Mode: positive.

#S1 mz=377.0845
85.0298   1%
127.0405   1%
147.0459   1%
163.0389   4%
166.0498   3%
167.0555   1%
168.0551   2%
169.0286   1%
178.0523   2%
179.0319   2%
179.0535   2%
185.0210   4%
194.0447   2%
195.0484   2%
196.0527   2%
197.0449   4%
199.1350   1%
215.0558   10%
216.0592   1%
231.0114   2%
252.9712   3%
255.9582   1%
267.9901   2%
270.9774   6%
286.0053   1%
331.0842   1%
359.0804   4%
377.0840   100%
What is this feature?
Tentatively Chlorogenic Acid, O=C(C=Cc1ccc(O)c(O)c1)OC1CC(O)(C(=O)O)CC(O)C1O or a related isomer (C16H18O9, [M+Na]+). Retention time: 110 s.

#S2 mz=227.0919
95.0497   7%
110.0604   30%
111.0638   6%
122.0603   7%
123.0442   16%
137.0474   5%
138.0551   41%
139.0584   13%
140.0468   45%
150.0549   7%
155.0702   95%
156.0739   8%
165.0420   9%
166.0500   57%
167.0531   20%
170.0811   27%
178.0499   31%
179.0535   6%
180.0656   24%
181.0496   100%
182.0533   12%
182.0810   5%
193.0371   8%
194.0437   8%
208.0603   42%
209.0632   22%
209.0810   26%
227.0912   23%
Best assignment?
C11H15O5+; most likely C11H14O5 as [M+H]+. No structure assigned. Much of the strong signal is not assigned to this ion. Retention time: 114 s.

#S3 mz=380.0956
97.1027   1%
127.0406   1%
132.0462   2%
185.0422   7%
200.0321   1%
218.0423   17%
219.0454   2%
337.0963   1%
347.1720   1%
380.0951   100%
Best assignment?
Tentatively HMBOA + O-Hex, COc1ccc2c(c1)OC(OC1OC(CO)C(O)C(O)C1O)C(=O)N2 or a related isomer (C15H19NO9, [M+Na]+). (p = 0.70). Retention time: 118 s.
Chance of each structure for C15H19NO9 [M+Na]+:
HMBOA + O-Hex, COc1ccc2c(c1)OC(OC1OC(CO)C(O)C(O)C1O)C(=O)N2 70%
cyclo-dopa 5-O-glucoside, O=C(O)C1Cc2cc(OC3OC(CO)C(O)C(O)C3O)c(O)cc2N1 8%
O=C1Nc2ccc(CO)cc2OC1OC1OC(CO)C(O)C(O)C1O 3%
other 19%
Peaks:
185.0422: C6H10NaO5+
200.0321: C9H7NNaO3+
218.0423: C9H9NNaO4+
380.0951: precursor

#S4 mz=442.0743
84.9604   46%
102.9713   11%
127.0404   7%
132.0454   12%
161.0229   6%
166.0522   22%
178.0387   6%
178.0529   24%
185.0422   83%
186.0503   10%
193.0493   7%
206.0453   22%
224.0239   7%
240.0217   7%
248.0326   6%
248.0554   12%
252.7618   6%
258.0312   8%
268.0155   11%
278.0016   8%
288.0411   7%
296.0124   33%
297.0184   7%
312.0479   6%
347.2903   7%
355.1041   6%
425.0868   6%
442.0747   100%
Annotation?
Best ion formula, uncertain: C16H21KNO11+. This ion alone may not settle the call. Retention time: 118 s.

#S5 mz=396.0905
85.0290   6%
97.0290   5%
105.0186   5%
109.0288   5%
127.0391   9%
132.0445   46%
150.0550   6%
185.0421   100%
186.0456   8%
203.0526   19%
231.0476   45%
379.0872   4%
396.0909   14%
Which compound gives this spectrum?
Tentatively DIMBOA + O-Hex, COc1ccc2c(c1)OC(OC1OC(CO)C(O)C(O)C1O)C(=O)N2O or a related isomer (C15H19NO10, [M+Na]+). A better scan would help confirm this. (p = 0.64). Retention time: 119 s.
Chance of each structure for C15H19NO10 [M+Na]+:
DIMBOA + O-Hex, COc1ccc2c(c1)OC(OC1OC(CO)C(O)C(O)C1O)C(=O)N2O 64%
other 36%
Peaks:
85.0290: C4H5O2+
97.0290: C5H5O2+
105.0186: C3H5O4+
109.0288: C6H5O2+
127.0391: C6H7O3+
132.0445: C8H6NO+
150.0550: C8H8NO2+
185.0421: C6H10NaO5+
203.0526: C6H12NaO6+
231.0476: C7H12NaO7+
396.0909: precursor

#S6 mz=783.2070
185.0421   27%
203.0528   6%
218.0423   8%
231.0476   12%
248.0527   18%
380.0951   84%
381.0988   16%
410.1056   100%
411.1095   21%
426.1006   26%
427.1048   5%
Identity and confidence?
Best ion formula, uncertain: C31H40N2NaO20+. This ion alone may not settle the call. (p = 0.72). Retention time: 119 s.
Peaks:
185.0421: C6H10NaO5+
203.0528: C6H12NaO6+
218.0423: C9H9NNaO4+
231.0476: C7H12NaO7+
248.0527: C10H11NNaO5+
380.0951: C15H19NNaO9+
410.1056: C16H21NNaO10+
426.1006: C16H21NNaO11+

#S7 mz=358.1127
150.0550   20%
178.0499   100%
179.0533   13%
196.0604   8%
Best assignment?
[M+H]+ of C15H19NO9; probably HMBOA + O-Hex, COc1ccc2c(c1)OC(OC1OC(CO)C(O)C(O)C1O)C(=O)N2 or a near isomer. (p = 0.75). Retention time: 119 s.
Chance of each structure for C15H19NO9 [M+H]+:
HMBOA + O-Hex, COc1ccc2c(c1)OC(OC1OC(CO)C(O)C(O)C1O)C(=O)N2 75%
COc1ccc2c(c1)OC(C1OC(CO)C(O)C(O)C1O)C(=O)N2O 3%
other 22%
Peaks:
150.0550: C8H8NO2+
178.0499: C9H8NO3+
196.0604: C9H10NO4+

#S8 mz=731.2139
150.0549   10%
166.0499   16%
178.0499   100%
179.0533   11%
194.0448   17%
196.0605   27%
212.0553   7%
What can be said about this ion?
No confident match or formula. Retention time: 121 s.

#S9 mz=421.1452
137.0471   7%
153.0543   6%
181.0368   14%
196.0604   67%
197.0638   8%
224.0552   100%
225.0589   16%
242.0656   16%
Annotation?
[M+NH4]+ of C16H21NO11; probably COc1ccc2c(c1OC)OC(OC1OC(CO)C(O)C(O)C1O)C(=O)N2O or a near isomer. Likely class: Organooxygen compounds. (p = 0.72). Retention time: 122 s.
Chance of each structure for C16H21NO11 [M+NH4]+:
COc1ccc2c(c1OC)OC(OC1OC(CO)C(O)C(O)C1O)C(=O)N2O 72%
other 28%
Peaks:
153.0543: C8H9O3+
181.0368: C8H7NO4+•
196.0604: C9H10NO4+
224.0552: C10H10NO5+
242.0656: C10H12NO6+

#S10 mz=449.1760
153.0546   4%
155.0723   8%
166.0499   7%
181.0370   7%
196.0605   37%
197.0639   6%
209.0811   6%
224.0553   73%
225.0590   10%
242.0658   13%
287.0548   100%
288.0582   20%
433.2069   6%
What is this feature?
Best ion formula, uncertain: C18H29N2O11+. (p = 0.68). Retention time: 122 s.
Peaks:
153.0546: C8H9O3+
166.0499: C8H8NO3+
196.0605: C9H10NO4+
209.0811: C11H13O4+
224.0553: C10H10NO5+
242.0658: C10H12NO6+
287.0548: C15H11O6+

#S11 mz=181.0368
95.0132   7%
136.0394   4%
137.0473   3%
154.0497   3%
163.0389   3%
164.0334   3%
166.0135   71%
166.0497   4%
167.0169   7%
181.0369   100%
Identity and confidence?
Likely calcium adduct ion: CaC2H11N3O4+. (p = 0.57). Retention time: 122 s.

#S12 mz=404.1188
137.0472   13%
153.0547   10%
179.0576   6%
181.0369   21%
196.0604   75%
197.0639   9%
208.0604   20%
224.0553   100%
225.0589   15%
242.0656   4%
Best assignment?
Tentatively COc1ccc2c(c1OC)OC(OC1OC(CO)C(O)C(O)C1O)C(=O)N2O or a related isomer (C16H21NO11, [M+H]+). Likely class: Organooxygen compounds. (p = 0.58). Retention time: 123 s.
Chance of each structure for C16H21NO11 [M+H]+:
COc1ccc2c(c1OC)OC(OC1OC(CO)C(O)C(O)C1O)C(=O)N2O 58%
COc1cc2c(cc1OC)N(O)C(=O)C(OC1OC(CO)C(O)C(O)C1O)O2 (in silico) 3%
other 39%
Peaks:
137.0472: C7H7NO2+•
153.0547: C8H9O3+
181.0369: C8H7NO4+•
196.0604: C9H10NO4+
208.0604: C10H10NO4+
224.0553: C10H10NO5+
242.0656: C10H12NO6+

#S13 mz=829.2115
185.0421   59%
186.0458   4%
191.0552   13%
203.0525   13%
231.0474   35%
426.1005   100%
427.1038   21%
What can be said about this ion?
Best ion formula, uncertain: C32H42N2NaO22+. Likely class: Organooxygen compounds. (p = 0.54). Retention time: 124 s.
Peaks:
185.0421: C6H10NaO5+
191.0552: C7H11O6+
203.0525: C6H12NaO6+
426.1005: C16H21NNaO11+

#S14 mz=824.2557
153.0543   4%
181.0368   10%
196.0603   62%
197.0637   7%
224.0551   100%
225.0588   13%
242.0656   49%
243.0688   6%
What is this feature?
C32H46N3O22+; most likely C16H21NO11 as [2M+NH4]+. No structure assigned. This ion alone may not settle the call. (p = 0.71). Retention time: 125 s.
Peaks:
153.0543: C8H9O3+
181.0368: C8H7NO4+•
196.0603: C9H10NO4+
224.0551: C10H10NO5+
242.0656: C10H12NO6+

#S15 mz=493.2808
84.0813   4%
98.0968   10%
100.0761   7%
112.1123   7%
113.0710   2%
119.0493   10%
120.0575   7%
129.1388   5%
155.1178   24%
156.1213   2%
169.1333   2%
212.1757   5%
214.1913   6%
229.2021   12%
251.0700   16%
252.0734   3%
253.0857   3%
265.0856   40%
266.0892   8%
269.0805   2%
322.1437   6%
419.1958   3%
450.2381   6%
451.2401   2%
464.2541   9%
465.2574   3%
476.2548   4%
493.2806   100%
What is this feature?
Tentatively O=C1C2c3cc(ccc3OC2c2ccc(O)cc2)C2CC(O)=NCCCN1CCCCNCCCN2 or a related isomer (C28H36N4O4, [M+H]+). Likely class: 2-arylbenzofuran flavonoids. (p = 0.52). Retention time: 125 s.
Chance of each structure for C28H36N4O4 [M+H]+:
O=C1C2c3cc(ccc3OC2c2ccc(O)cc2)C2CC(O)=NCCCN1CCCCNCCCN2 35%
O=C1CC2NCCCNCCCCN(CCCN1)C(=O)C=Cc1ccc(O)c(c1)Oc1ccc2cc1 12%
O=C1CC2NCCCNCCCCN(CCCN1)C(=O)C1c3c(cccc32)OC1c1ccc(O)cc1 11%
O=C1CC2NCCCCNCCCN(CCCN1)C(=O)C1c3cc2ccc3OC1c1ccc(O)cc1 6%
other 36%
Peaks:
84.0813: C5H10N+
98.0968: C6H12N+
100.0761: C5H10NO+
112.1123: C7H14N+
113.0710: C5H9N2O+
119.0493: C8H7O+
120.0575: C8H8O+•
129.1388: C7H17N2+
155.1178: C8H15N2O+
169.1333: C9H17N2O+
212.1757: C11H22N3O+
214.1913: C11H24N3O+
229.2021: C11H25N4O+
251.0700: C16H11O3+
253.0857: C16H13O3+
265.0856: C17H13O3+
269.0805: C16H13O4+
322.1437: C20H20NO3+
419.1958: C25H27N2O4+ (C3H10N2 lost)
450.2381: C26H32N3O4+ (C2H5N lost)
464.2541: C27H34N3O4+ (CH3N lost)
476.2548: C28H34N3O4+ (NH3 lost)
493.2806: precursor

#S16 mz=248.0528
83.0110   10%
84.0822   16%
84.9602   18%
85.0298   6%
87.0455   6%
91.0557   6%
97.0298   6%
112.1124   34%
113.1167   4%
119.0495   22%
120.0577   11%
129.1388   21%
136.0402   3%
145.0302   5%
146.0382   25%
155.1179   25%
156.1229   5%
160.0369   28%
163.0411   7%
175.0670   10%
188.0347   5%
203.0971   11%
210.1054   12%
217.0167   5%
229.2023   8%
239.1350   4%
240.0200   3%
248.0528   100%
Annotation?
The ion is C10H11NNaO5+. This ion alone may not settle the call. Retention time: 127 s.

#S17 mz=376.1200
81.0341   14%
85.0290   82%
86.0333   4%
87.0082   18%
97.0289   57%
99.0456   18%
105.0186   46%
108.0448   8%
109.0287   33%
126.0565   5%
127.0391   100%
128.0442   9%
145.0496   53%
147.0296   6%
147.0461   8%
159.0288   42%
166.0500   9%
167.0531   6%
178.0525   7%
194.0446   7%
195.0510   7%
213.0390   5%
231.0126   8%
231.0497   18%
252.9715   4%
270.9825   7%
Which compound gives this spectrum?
Low-mass fragments fit 127.0391 C6H7O3+, 109.0287 C6H5O2+, 108.0448 C6H6NO+, 105.0186 C3H5O4+, 97.0289 C5H5O2+, 87.0082 C3H3O3+, 85.0290 C4H5O2+, 81.0341 C5H5O+. Retention time: 128 s.

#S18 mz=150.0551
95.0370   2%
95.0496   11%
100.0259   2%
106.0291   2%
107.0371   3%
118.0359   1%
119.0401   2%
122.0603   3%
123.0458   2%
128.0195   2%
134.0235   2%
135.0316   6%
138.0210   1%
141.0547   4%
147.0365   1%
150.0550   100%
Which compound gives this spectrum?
C8H8NO2+; most likely C8H7NO2 as [M+H]+. No structure assigned. (p = 0.85). Retention time: 129 s.
Peaks:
95.0370: C5H5NO+•
95.0496: C6H7O+ (C2HNO lost)
106.0291: C6H4NO+ (C2H4O lost)
107.0371: C6H5NO+•
122.0603: C7H8NO+ (CO lost)
134.0235: C7H4NO2+ (CH4 lost)
135.0316: C7H5NO2+•
150.0550: precursor

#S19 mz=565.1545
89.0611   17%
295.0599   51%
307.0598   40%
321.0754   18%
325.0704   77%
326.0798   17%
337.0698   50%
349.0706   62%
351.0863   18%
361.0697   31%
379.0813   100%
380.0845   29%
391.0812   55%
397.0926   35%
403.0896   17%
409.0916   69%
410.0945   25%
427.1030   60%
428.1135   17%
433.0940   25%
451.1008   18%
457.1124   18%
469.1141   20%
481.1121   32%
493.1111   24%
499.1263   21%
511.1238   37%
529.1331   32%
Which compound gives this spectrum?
The ion is C26H29O14+. Retention time: 135 s.

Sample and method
Species: Zea mays
MS platform: Q-Exactive
Study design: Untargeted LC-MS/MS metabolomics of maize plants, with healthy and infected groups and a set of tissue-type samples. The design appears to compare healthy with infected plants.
Health: infected
Method: Q-Exactive LC-MS/MS
Project: 3D-Maize I
Tags: Maize, Metabolomics, LC-MS/MS
